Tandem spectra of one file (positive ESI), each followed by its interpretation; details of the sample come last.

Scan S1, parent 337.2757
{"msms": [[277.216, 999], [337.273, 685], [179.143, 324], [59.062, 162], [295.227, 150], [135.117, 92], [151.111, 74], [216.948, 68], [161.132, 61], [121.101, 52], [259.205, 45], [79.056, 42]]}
Likely the lipid FA 21:3;O (C21H36O3, [M+H]+). Observed at 9.4 min.
Fragment ions: 121.101: C9H13+; 135.117: C10H15+; 151.111: C10H15O+ (loss of C11H22O2); 161.132: C12H17+ (loss of C9H20O3); 179.143: C12H19O+ (loss of C9H18O2); 259.205: C18H27O+ (loss of C3H10O2); 277.216: C18H29O2+ (loss of C3H8O); 295.227: C18H31O3+ (loss of C3H6); 337.273: precursor

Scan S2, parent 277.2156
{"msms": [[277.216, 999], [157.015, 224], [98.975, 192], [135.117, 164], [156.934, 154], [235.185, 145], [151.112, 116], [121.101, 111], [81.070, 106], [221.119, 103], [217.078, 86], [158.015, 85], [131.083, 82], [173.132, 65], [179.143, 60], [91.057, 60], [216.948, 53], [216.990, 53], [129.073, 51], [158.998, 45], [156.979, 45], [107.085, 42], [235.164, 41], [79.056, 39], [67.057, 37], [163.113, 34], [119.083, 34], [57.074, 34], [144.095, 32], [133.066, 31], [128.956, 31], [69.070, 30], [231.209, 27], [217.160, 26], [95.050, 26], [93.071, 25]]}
Best ion formula, uncertain: C18H29O2+. Observed at 9.5 min.

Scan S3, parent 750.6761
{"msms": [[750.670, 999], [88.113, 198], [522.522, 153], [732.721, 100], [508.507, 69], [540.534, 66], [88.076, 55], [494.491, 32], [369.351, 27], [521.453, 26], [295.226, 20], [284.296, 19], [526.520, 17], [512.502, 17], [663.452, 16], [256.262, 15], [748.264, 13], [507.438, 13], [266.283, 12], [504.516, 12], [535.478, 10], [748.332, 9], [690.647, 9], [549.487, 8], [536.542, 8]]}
Best ion formula, uncertain: C50H88NO3+. Observed at 9.5 min.
Fragment ions: 256.262: C16H34NO+; 266.283: C18H36N+; 284.296: C18H38NO+; 295.226: C18H31O3+; 369.351: C27H45+; 494.491: C32H64NO2+; 504.516: C34H66NO+; 508.507: C33H66NO2+; 512.502: C32H66NO3+; 522.522: C34H68NO2+; 526.520: C33H68NO3+; 536.542: C35H70NO2+; 540.534: C34H70NO3+; 750.670: precursor

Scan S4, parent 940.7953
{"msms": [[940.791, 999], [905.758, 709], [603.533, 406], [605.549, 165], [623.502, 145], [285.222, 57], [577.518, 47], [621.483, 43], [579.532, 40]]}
Best ion formula, uncertain: C59H106NO7+. Observed at 9.5 min.
Fragment ions: 285.222: C20H29O+; 577.518: C37H69O4+; 579.532: C37H71O4+; 603.533: C39H71O4+; 605.549: C39H73O4+; 623.502: C41H67O4+; 905.758: C59H101O6+ (loss of H2O + NH3); 940.791: precursor

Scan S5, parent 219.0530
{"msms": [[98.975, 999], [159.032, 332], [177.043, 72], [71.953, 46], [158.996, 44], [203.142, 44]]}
Likely metal adduct ion. Observed at 9.5 min.

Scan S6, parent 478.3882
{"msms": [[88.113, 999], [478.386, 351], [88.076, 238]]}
Best ion formula, uncertain: C29H52NO4+. Observed at 9.6 min.
Fragment ions: 88.076: C4H10NO+; 88.113: C5H14N+; 478.386: precursor

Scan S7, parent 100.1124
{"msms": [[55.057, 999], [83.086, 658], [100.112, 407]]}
Composition C6H14N+; not identified further. Observed at 9.6 min.

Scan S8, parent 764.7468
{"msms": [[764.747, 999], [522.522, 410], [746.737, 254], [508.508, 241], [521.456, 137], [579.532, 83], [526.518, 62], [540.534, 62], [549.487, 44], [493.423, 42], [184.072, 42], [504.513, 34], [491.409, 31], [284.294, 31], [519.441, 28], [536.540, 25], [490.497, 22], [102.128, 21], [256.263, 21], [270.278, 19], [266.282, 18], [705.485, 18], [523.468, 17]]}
Best ion formula, uncertain: C49H98NO4+. Observed at 9.7 min.
Fragment ions: 102.128: C6H16N+; 256.263: C16H34NO+; 266.282: C18H36N+; 270.278: C17H36NO+; 284.294: C18H38NO+; 490.497: C33H64NO+; 504.513: C34H66NO+; 508.508: C33H66NO2+; 522.522: C34H68NO2+; 523.468: C33H63O4+; 526.518: C33H68NO3+; 536.540: C35H70NO2+; 540.534: C34H70NO3+; 579.532: C37H71O4+ (loss of C12H27N); 746.737: C49H96NO3+ (loss of H2O); 764.747: precursor

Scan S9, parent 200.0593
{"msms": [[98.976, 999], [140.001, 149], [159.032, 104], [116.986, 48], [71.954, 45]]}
Probably not a sample metabolite as such: calcium adduct ion, CaC7H14NO3+. Observed at 9.7 min.

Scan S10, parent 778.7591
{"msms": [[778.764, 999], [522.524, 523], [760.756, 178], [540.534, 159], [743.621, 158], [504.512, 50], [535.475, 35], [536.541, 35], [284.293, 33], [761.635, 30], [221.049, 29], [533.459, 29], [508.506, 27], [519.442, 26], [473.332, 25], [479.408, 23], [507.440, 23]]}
Best ion formula, uncertain: C50H100NO4+. Observed at 9.7 min.
Fragment ions: 284.293: C18H38NO+; 504.512: C34H66NO+; 508.506: C33H66NO2+; 522.524: C34H68NO2+; 536.541: C35H70NO2+; 540.534: C34H70NO3+; 760.756: C50H98NO3+ (loss of H2O); 778.764: precursor
Ranked candidates for C50H99NO4 [M+H]+: CCCCCCCCCCCCCCCC(=O)NC(COC(=O)CCCCCCCCCCCCCCC)C(O)CCCCCCCCCCCCCCC (in silico), p=12%; none of these, p=88%

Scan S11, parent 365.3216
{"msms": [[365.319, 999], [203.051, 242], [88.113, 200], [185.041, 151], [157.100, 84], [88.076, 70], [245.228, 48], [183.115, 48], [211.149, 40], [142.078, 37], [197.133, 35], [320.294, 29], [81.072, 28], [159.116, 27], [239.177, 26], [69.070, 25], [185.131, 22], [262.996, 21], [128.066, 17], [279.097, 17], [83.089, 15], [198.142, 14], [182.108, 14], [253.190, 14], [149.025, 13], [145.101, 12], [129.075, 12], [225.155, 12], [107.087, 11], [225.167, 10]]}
Small ions: 145.101 C11H13+, 88.113 C5H14N+, 88.076 C4H10NO+, 69.070 C5H9+. Observed at 9.8 min.

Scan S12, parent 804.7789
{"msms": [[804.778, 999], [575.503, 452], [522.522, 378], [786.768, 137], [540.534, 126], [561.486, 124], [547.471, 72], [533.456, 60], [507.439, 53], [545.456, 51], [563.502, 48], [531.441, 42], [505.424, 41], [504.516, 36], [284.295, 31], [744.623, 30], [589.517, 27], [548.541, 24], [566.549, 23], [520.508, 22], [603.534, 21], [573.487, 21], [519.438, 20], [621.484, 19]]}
Best ion formula, uncertain: C52H102NO4+. Observed at 9.8 min.

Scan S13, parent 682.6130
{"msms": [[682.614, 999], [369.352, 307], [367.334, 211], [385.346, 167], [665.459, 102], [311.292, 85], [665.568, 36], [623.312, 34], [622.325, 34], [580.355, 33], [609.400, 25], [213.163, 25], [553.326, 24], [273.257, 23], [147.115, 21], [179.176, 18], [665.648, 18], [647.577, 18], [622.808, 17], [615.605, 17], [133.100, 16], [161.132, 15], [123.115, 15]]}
Likely the lipid CE 18:2;O (C45H76O3, [M+NH4]+). Observed at 9.9 min.
Fragment ions: 133.100: C10H13+; 161.132: C12H17+; 213.163: C16H21+; 273.257: C20H33+; 311.292: C20H39O2+; 367.334: C27H43+; 369.352: C27H45+; 385.346: C27H45O+; 615.605: C42H79O2+ (loss of C3HNO); 647.577: C45H75O2+ (loss of H2O + NH3); 682.614: precursor

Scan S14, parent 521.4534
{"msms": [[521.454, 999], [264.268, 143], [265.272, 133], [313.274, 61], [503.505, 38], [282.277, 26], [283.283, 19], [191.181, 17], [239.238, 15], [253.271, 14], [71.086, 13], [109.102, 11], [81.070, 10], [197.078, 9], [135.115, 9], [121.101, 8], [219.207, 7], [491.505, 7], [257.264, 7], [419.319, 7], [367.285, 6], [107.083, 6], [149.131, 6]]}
Small ions: 121.101 C9H13+, 109.102 C8H13+, 81.070 C6H9+, 71.086 C5H11+. Observed at 10.0 min.

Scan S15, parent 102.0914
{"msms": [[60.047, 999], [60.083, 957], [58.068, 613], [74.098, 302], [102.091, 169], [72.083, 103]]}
Best ion formula, uncertain: C5H12NO+. Much of the strong signal is not assigned to this ion. Observed at 10.0 min.

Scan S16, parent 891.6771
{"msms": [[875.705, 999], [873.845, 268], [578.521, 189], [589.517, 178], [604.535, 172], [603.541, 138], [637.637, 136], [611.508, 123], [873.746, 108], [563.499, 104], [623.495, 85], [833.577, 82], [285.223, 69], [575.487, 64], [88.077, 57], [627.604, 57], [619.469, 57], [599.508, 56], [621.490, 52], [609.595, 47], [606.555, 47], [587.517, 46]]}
Best ion formula, uncertain: C55H96KO6+. This ion alone may not settle the call. Observed at 10.1 min.

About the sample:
Organism or sample type: Ovis aries
Study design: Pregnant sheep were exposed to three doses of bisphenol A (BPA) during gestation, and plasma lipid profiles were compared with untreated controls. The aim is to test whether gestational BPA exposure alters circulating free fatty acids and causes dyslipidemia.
Dose: low
Treatment: gestational BPA
Material: plasma
Study: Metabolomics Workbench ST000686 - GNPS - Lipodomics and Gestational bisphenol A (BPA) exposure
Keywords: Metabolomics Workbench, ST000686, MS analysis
